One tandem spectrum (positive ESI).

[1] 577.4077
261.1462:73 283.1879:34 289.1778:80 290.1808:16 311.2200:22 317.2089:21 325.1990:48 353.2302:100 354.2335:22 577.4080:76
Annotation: Tentative formulas, best first: C32H58NaO7+, score 0.35. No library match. tR 5.9 min.

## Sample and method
Organism: Homo sapiens
Mass spectrometer: Q Exactive
Preparation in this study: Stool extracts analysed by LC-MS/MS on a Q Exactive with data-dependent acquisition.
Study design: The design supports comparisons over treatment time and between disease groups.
This injection: material: feces; clinical group: inflammatory bowel disease; time: week 3
Title: Untargeted Metabolomics Samples UCSD
